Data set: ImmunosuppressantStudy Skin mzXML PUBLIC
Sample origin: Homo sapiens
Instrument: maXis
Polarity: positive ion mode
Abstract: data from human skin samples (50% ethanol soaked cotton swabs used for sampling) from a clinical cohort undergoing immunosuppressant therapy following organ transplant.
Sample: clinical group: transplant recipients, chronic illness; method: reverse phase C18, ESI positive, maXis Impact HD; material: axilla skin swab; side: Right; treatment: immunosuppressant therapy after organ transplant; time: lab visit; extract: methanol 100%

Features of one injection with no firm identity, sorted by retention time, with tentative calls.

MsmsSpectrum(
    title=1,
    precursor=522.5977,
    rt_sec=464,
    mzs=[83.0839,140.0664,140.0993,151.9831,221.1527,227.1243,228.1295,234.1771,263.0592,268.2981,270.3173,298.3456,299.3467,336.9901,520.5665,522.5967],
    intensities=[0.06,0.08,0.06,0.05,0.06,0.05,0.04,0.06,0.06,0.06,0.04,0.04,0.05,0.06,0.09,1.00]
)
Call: Best ion formula, uncertain: C36H76N+.

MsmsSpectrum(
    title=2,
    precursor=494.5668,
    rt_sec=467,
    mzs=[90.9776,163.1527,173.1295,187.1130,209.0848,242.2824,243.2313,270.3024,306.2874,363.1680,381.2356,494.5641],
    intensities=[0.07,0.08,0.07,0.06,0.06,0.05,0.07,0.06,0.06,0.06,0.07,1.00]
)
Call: Best ion formula, uncertain: C34H72N+.

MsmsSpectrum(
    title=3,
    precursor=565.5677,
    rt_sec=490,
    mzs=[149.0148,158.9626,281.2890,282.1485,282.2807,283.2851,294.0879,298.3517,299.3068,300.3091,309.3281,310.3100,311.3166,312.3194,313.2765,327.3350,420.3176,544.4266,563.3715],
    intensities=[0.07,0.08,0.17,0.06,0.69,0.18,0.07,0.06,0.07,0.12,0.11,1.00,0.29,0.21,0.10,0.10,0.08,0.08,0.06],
    label=["","","","","C18H36NO+","","","","C18H39N2O+","","C20H41N2+","C20H40NO+","","","","C20H43N2O+","","",""]
)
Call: Likely N-[2-(hexadecanoylamino)ethyl]octadecanamide, CCCCCCCCCCCCCCCCCC(=O)NCCNC(=O)CCCCCCCCCCCCCCC or a close isomer (C36H72N2O2, [M+H]+). Likely class: Fatty Acyls. This scan alone may not settle the call.
Candidates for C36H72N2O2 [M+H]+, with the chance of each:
N-[2-(hexadecanoylamino)ethyl]octadecanamide, CCCCCCCCCCCCCCCCCC(=O)NCCNC(=O)CCCCCCCCCCCCCCC 0.71
not listed 0.29

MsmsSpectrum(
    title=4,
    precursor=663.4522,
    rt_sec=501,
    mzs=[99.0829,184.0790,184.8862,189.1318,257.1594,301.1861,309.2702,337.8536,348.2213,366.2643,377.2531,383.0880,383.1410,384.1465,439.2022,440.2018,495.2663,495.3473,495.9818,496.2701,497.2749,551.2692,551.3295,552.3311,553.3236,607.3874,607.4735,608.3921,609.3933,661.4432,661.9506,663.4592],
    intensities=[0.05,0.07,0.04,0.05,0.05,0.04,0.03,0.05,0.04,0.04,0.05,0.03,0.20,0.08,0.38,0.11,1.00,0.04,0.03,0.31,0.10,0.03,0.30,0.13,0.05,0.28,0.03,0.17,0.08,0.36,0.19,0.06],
    label=["","","","","","","","","","","","","C22H24O4P+","","C26H32O4P+","","C30H40O4P+ loss of C12H24","","","","","","C34H48O4P+ loss of C8H16","","","C38H56O4P+ loss of C4H8","","","","","","C42H64O4P+ precursor"]
)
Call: [M+H]+ of C42H63O4P, probably Tris(2,4-di-tert-butylphenyl)phosphate, CC(C)(C)c1ccc(OP(=O)(Oc2ccc(C(C)(C)C)cc2C(C)(C)C)Oc2ccc(C(C)(C)C)cc2C(C)(C)C)c(C(C)(C)C)c1. Likely class: Organic phosphoric acids and derivatives.
Candidates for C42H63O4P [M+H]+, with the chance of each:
Tris(2,4-di-tert-butylphenyl)phosphate, CC(C)(C)c1ccc(OP(=O)(Oc2ccc(C(C)(C)C)cc2C(C)(C)C)Oc2ccc(C(C)(C)C)cc2C(C)(C)C)c(C(C)(C)C)c1 0.81
not listed 0.19

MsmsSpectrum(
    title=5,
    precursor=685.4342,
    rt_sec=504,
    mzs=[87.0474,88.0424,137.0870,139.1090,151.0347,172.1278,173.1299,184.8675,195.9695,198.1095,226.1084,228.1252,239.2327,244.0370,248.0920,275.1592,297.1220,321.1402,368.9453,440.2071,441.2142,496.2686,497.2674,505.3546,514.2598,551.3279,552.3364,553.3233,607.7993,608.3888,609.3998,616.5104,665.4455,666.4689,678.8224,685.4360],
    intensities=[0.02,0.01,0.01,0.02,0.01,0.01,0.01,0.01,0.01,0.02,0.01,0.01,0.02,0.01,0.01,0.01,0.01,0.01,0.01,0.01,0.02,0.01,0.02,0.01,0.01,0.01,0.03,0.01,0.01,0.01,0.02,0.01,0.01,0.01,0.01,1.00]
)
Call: Best ion formula, uncertain: C42H63NaO4P+. This ion alone may not settle the call.

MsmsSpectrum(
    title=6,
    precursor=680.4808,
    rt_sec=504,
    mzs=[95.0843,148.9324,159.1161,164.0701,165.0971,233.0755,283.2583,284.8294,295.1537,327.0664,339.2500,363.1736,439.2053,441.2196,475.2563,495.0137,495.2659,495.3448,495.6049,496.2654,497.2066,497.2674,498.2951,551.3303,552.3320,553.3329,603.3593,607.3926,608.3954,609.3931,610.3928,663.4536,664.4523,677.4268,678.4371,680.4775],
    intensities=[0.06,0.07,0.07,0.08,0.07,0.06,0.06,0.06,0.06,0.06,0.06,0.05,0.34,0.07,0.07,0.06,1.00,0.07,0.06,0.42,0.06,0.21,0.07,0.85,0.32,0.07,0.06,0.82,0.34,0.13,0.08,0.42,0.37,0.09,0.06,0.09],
    label=["","","C12H15+","","","","","","","","","","C26H32O4P+","C26H34O4P+","","","C30H40O4P+ loss of C12H27N","","","","","C29H40NO4P+•","","C34H48O4P+ loss of C8H19N","","","","C38H56O4P+ loss of C4H11N","","C37H56NO4P+•","","C42H64O4P+ loss of NH3","C41H63NO4P+ loss of CH4","","","C42H67NO4P+ precursor"]
)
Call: Best ion formula, uncertain: C42H67NO4P+.

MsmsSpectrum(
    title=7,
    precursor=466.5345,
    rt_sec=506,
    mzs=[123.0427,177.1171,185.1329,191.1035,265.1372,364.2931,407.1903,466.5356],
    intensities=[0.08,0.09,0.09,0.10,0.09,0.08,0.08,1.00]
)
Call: Best ion formula, uncertain: C32H68N+.

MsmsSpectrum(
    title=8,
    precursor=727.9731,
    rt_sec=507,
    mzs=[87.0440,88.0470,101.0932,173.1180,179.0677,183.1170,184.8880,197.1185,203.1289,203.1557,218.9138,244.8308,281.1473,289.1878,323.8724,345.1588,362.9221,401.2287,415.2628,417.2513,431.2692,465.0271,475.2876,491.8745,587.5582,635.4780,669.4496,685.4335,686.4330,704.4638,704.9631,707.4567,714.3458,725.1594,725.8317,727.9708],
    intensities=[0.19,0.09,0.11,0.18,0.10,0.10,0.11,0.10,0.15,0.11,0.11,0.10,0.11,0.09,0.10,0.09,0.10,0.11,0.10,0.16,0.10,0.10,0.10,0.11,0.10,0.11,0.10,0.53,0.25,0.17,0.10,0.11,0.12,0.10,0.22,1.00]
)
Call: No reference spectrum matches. No formula scored well. Fragments with one fitting formula: 173.1180 C9H17O3+, 87.0440 C4H7O2+.

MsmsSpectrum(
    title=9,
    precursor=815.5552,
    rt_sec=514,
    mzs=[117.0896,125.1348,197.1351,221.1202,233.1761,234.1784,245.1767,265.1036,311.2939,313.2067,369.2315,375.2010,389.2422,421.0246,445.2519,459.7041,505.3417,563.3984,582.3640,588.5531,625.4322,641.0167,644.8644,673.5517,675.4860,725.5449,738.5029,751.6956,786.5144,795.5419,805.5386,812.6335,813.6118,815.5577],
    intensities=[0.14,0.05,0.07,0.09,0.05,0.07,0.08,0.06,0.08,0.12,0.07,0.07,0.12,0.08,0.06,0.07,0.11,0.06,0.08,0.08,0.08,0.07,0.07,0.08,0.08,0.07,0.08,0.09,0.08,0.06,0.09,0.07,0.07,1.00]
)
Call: Best ion formula, uncertain: C46H81NaO8P+. This ion alone may not settle the call.

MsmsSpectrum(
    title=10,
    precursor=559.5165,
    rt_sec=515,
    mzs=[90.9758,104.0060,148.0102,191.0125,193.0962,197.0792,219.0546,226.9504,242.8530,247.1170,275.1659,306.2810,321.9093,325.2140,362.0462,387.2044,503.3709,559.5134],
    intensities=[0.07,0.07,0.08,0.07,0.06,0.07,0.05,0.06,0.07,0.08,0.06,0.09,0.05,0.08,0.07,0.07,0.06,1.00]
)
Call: Best ion formula, uncertain: C34H68N2NaO2+. This ion alone may not settle the call.

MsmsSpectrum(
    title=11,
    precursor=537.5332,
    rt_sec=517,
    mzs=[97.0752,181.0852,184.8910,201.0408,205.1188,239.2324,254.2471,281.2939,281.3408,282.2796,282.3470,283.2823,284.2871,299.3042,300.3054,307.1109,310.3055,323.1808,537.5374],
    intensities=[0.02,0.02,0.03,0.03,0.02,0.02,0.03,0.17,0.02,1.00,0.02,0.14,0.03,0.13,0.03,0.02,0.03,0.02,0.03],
    label=["","","","","","","","C18H37N2+","","C18H36NO+","","","","C18H39N2O+","","","","","C34H69N2O2+ precursor"]
)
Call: Best ion formula, uncertain: C34H69N2O2+. This scan alone may not settle the call.
Candidates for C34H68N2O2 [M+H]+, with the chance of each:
N-[2-(hexadecanoylamino)ethyl]hexadecanamide, CCCCCCCCCCCCCCCC(=O)NCCNC(=O)CCCCCCCCCCCCCCC 0.25
2-hexyl-N-[2-(2-hexyldecanoylamino)ethyl]decanamide, CCCCCCCCC(CCCCCC)C(=O)NCCNC(=O)C(CCCCCC)CCCCCCCC 0.03
not listed 0.72

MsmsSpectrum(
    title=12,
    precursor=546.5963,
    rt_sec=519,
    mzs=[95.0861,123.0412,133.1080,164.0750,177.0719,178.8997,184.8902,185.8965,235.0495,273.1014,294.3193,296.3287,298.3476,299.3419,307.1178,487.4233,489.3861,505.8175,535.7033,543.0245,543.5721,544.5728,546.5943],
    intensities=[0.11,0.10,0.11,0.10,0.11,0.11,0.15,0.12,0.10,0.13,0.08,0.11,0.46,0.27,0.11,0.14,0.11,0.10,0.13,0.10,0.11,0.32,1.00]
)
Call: Best ion formula, uncertain: C38H76N+. This scan alone may not settle the call. Some main peaks are unassigned, so the spectrum may be mixed.

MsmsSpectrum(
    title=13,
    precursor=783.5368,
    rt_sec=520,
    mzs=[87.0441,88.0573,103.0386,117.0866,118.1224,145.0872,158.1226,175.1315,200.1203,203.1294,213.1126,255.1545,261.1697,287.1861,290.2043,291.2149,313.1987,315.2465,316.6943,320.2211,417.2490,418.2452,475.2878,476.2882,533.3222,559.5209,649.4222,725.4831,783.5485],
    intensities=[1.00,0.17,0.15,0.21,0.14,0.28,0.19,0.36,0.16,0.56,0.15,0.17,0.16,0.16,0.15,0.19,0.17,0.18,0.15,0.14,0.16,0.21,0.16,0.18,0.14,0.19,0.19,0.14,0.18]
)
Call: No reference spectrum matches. No formula scored well. Fragments with one fitting formula: 118.1224 C6H16NO+, 103.0386 C4H7O3+, 87.0441 C4H7O2+.

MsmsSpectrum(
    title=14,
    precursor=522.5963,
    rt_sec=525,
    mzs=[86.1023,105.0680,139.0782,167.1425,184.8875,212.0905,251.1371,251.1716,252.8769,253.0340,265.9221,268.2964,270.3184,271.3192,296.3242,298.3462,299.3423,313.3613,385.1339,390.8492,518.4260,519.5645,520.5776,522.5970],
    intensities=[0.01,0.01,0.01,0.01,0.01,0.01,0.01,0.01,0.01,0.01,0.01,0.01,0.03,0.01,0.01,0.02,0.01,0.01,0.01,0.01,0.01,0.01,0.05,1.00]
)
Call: Ion formula C36H76N+; adduct and structure open.

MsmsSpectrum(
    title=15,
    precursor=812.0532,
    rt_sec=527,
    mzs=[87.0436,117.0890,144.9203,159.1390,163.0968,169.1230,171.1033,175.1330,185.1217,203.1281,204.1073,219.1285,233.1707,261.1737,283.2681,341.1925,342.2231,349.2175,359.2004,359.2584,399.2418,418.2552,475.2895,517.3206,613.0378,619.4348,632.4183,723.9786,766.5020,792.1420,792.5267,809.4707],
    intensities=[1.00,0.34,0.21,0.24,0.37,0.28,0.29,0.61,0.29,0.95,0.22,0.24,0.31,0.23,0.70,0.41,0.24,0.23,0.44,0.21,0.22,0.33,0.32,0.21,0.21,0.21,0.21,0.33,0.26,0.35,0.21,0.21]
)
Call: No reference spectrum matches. No formula scored well. Fragments with one fitting formula: 169.1230 C10H17O2+, 159.1390 C9H19O2+, 87.0436 C4H7O2+.

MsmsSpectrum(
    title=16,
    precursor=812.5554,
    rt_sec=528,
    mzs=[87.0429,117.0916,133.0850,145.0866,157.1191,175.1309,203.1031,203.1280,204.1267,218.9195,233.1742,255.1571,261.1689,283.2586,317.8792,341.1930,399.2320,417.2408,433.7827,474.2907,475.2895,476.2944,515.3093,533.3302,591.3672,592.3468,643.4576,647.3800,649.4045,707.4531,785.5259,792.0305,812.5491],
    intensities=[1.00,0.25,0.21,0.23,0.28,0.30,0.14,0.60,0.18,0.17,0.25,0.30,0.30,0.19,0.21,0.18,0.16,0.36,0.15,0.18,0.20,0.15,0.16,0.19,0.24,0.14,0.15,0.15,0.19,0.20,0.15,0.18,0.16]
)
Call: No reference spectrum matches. No formula scored well. Fragments with one fitting formula: 145.0866 C7H13O3+, 117.0916 C6H13O2+.
